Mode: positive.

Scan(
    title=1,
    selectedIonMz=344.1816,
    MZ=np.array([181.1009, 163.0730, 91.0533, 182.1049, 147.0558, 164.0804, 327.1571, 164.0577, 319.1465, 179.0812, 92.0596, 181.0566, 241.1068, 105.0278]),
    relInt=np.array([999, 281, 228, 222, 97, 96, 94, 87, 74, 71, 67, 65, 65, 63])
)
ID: No confident match or formula. It comes off at 6.1 min.

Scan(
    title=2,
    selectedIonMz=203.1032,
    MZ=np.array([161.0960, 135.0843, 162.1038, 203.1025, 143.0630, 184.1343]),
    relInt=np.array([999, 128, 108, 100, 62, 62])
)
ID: Precursor loses C2H2O to 161.0960. Formula candidates: C13H15O2+, score 0.18. It comes off at 6.1 min.

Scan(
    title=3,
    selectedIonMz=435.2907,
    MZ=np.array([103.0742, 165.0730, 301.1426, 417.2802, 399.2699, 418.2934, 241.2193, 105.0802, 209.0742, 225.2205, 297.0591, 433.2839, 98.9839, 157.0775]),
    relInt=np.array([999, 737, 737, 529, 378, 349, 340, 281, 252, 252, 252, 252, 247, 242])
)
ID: Unknown. It comes off at 6.3 min.

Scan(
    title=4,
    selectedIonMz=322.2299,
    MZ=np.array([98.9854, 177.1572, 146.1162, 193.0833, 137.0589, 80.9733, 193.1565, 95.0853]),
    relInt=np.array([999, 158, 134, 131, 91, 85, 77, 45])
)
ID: Tentative composition C17H33NNaO3+. This ion alone may not settle the call. It comes off at 6.3 min.
Peak assignments: 95.0853 = C7H11+; 193.0833 = C9H14NaO3+; 193.1565 = C11H22NaO+

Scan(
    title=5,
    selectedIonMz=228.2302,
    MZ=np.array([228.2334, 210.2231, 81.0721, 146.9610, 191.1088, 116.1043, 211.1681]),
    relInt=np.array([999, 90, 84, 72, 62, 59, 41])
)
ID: Tentative composition C14H30NO+. It comes off at 6.4 min.

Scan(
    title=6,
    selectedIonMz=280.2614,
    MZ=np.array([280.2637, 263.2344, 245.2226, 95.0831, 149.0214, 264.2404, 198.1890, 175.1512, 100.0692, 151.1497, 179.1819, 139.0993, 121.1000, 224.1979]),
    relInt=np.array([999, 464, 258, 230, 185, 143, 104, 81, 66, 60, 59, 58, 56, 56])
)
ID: Tentative composition C18H34NO+. The call may need more than this one scan. It comes off at 6.8 min.

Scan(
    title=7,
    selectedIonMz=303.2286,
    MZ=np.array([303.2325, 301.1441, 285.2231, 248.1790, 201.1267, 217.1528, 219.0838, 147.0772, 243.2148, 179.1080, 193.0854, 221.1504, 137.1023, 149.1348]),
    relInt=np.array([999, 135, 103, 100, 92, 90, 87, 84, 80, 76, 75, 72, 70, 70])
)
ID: Tentative composition C20H31O2+. It comes off at 6.9 min.

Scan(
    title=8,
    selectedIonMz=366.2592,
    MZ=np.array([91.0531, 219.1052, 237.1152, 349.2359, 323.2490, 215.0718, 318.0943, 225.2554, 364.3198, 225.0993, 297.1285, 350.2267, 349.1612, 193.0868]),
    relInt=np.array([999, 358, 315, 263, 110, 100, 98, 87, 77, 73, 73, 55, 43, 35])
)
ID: Tentative composition C21H36NO4+. This scan alone may not settle the call. It comes off at 7.2 min.
Peak assignments: 91.0531 = C7H7+; 349.2359 = C21H33O4+ (loss of NH3)
Structure candidates for C21H32O4 [M+NH4]+, most likely first: Benzyloctyl adipate, CCCCC(CC)COC(=O)CCCCC(=O)OCc1ccccc1: 30%; 6-O-benzyl 1-O-octyl hexanedioate, CCCCCCCCOC(=O)CCCCC(=O)OCc1ccccc1: 3%; other: 67%

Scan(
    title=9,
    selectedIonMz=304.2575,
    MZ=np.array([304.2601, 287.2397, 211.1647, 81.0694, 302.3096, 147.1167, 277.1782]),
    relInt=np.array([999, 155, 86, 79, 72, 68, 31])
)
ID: Composition C18H35NNaO+; not identified further. This ion alone may not settle the call. It comes off at 7.2 min.

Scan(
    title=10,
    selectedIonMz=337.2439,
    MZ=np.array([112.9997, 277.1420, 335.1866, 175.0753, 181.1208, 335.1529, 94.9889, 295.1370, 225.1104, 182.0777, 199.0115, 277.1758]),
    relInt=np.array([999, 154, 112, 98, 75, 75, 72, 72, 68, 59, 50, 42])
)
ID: Formula candidates: C19H33N2O3+, score 0.14. It comes off at 7.3 min.

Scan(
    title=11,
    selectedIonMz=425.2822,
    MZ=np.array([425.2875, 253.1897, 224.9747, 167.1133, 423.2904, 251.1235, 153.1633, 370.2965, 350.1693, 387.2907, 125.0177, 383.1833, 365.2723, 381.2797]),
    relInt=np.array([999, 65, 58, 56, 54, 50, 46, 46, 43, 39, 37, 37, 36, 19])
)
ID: Composition C22H42NaO6+; not identified further. This ion alone may not settle the call. It comes off at 7.3 min.

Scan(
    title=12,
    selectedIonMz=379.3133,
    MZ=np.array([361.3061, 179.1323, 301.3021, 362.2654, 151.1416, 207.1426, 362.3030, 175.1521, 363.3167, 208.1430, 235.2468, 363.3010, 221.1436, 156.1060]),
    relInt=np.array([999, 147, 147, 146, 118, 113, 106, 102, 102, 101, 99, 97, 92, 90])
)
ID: Tentative composition C22H44NaO3+. This ion alone may not settle the call. It comes off at 7.5 min.
Peak assignments: 361.3061 = C22H42NaO2+ (loss of H2O)

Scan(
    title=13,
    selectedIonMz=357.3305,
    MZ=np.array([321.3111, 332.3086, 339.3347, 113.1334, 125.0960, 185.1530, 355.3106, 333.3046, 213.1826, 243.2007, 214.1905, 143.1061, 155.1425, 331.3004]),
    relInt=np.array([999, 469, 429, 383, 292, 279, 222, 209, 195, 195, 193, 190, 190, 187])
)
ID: Tentative composition C22H45O3+. This scan alone may not settle the call. Much of the strong signal is not assigned to this ion. It comes off at 7.6 min.

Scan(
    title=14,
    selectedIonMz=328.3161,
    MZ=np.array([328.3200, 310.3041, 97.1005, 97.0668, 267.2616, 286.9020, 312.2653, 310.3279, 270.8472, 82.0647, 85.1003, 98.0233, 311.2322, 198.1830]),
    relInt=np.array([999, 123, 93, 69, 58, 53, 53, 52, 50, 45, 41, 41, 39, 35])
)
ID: Tentative composition C20H42NO2+. This scan alone may not settle the call. It comes off at 7.8 min.

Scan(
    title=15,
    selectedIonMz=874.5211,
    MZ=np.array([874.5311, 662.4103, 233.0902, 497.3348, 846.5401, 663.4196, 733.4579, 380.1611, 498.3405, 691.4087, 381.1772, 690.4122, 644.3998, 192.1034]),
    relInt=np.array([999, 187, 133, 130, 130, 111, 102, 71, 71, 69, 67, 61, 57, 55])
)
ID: Precursor loses CO to 846.5401. It comes off at 7.9 min.

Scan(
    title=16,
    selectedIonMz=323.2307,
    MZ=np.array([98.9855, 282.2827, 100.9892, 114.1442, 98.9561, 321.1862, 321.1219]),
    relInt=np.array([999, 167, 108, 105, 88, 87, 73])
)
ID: Tentative composition C16H36O4P+. Class: Organic phosphoric acids and derivatives. It comes off at 8.8 min.
Peak assignments: 98.9855 = H4O4P+
Structure candidates for C16H35O4P [M+H]+, most likely first: Bis(2-ethylhexyl) phosphate, CCCCC(CC)COP(=O)(O)OCC(CC)CCCC: 35%; other: 65%

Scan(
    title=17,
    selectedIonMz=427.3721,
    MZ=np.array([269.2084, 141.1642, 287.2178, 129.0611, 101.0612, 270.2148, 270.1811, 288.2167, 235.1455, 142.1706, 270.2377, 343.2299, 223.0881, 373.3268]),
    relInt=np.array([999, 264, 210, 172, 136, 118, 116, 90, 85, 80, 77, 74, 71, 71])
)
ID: Tentative composition C26H51O4+. This scan alone may not settle the call. Much of the strong signal is not assigned to this ion. It comes off at 8.8 min.

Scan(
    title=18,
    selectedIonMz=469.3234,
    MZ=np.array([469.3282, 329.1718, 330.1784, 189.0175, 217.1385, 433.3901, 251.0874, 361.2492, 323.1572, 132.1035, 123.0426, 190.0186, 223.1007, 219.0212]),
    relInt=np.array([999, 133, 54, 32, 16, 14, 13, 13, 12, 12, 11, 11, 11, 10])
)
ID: Tentative composition C28H46NaO4+. Class: Benzene and substituted derivatives. This scan alone may not settle the call. It comes off at 8.9 min.
Peak assignments: 123.0426 = C5H8NaO2+; 329.1718 = C18H26NaO4+; 469.3282 = C28H46NaO4+ (precursor)
Structure candidates for C28H46O4 [M+Na]+, most likely first: Didecyl phthalate, CCCCCCCCCCOC(=O)c1ccccc1C(=O)OCCCCCCCCCC: 24%; bis(2-propylheptyl) benzene-1,2-dicarboxylate, CCCCCC(CCC)COC(=O)c1ccccc1C(=O)OCC(CCC)CCCCC: 5%; other: 71%

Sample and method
Mass spectrometer: maXis
Preparation in this study: Mouse samples and SA113 culture extracts (EtOAc/CHCl3 or MeOH) analysed by LC-MS on a maXis qTOF instrument.
Run type: medium control
Strain: SA113
Extract: ethyl acetate/chloroform
Title: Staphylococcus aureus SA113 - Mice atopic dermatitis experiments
